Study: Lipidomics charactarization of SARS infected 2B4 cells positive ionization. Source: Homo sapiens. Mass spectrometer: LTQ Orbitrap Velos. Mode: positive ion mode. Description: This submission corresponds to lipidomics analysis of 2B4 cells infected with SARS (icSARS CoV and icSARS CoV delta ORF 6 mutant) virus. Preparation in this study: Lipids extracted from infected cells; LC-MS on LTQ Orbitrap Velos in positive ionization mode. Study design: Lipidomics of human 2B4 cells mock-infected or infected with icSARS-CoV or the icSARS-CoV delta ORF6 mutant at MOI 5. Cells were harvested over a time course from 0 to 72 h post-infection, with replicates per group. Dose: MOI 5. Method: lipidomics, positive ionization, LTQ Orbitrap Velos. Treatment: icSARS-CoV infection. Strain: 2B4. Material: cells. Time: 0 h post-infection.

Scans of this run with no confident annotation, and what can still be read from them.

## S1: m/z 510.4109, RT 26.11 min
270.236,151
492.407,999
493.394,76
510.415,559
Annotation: Best ion formula, uncertain: C30H56NO5+. This scan alone may not settle the call.

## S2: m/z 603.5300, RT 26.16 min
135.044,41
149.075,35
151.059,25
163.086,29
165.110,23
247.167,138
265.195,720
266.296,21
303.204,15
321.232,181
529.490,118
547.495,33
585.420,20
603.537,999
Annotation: Candidate ion formulas, none certain: C34H71N2O6+ 0.08.

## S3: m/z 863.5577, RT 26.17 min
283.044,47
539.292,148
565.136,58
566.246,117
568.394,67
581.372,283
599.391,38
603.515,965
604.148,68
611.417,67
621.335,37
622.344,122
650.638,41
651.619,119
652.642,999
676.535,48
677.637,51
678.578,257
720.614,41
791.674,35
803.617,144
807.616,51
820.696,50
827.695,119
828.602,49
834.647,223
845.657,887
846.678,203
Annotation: Best ion formula, uncertain: C45H84O13P+. This scan alone may not settle the call.

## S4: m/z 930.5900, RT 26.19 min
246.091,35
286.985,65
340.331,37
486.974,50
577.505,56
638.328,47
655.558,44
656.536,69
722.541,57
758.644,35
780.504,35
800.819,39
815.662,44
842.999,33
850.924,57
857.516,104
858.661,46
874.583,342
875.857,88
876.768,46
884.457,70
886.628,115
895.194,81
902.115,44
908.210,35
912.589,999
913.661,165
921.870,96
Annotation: Best ion formula, uncertain: C49H87NO13P+. What was isolated is the M+2 isotope of that ion.

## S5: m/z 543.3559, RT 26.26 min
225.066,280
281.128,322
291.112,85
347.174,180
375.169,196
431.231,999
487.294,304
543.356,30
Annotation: Likely formula C33H51O4P ([M+H]+, ion C33H52O4P+).
Fragment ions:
- 225.066 C11H14O3P+
- 281.128 C15H22O3P+
- 291.112 C16H20O3P+
- 347.174 C20H28O3P+ (C13H24O lost)
- 375.169 C21H28O4P+ (C12H24 lost)
- 431.231 C25H36O4P+ (C8H16 lost)
- 487.294 C29H44O4P+ (C4H8 lost)
- 543.356 precursor

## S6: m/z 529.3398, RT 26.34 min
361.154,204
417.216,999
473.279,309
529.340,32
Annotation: Best ion formula, uncertain: C32H50O4P+.
Fragment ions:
- 361.154 C20H26O4P+ (C12H24 lost)
- 417.216 C24H34O4P+ (C8H16 lost)
- 473.279 C28H42O4P+ (C4H8 lost)
- 529.340 precursor

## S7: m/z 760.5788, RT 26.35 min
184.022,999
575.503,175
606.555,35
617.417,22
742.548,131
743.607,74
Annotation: The ion is C42H83NO8P+. This scan alone may not settle the call.

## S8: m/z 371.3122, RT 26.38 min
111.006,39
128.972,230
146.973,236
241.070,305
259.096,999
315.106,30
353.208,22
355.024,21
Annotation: The ion is C22H43O4+. This scan alone may not settle the call. Some main peaks are unassigned, so the spectrum may be mixed.

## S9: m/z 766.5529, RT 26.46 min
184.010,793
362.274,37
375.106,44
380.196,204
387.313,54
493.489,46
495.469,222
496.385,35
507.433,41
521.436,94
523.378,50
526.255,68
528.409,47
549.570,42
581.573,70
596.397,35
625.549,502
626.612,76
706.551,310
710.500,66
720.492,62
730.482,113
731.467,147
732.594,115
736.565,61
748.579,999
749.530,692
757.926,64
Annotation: Best ion formula, uncertain: C40H81NO10P+. This scan alone may not settle the call.

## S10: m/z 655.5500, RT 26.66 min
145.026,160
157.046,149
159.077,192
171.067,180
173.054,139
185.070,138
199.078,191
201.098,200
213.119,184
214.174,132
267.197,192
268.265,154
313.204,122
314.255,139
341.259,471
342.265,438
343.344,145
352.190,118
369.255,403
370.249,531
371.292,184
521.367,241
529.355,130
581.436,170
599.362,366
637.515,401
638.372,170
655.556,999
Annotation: By mass alone: 173.054 C6H9N2O4+.

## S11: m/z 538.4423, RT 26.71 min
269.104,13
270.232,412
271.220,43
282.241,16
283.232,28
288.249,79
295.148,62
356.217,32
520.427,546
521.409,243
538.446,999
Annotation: Best ion formula, uncertain: C32H60NO5+. This scan alone may not settle the call.

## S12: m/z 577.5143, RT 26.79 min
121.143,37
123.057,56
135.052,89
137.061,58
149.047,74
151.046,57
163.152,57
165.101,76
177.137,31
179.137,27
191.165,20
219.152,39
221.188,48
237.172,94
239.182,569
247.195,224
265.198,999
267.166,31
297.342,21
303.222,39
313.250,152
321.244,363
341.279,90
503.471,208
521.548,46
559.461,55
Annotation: The ion is C37H69O4+. This scan alone may not settle the call.

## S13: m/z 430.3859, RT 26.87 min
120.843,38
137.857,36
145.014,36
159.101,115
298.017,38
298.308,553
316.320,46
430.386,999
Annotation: Best ion formula, uncertain: C25H52NO4+.
Fragment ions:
- 159.101 C8H15O3+
- 298.308 C19H40NO+ (C6H12O3 lost)
- 316.320 C19H42NO2+ (C6H10O2 lost)
- 430.386 precursor

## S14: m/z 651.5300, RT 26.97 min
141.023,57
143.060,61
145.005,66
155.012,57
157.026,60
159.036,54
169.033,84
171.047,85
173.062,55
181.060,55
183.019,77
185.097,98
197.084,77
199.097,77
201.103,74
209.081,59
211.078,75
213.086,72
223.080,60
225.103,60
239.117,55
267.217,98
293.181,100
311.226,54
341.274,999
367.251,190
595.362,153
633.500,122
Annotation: The ion is C43H71O4+. This scan alone may not settle the call. Some main peaks are unassigned, so the spectrum may be mixed.

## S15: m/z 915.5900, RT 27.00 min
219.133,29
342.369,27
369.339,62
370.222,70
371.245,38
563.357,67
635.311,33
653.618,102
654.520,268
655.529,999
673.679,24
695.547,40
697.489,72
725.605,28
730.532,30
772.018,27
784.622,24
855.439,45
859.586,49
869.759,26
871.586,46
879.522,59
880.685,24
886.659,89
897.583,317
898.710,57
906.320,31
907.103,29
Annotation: Likely the lipid PI 40:4 (C49H87O13P, [M+H]+). This scan alone may not settle the call.
Fragment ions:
- 563.357 C32H51O8+
- 653.618 C45H81O2+
- 654.520 C42H70O5+•
- 897.583 C49H86O12P+ (H2O lost)
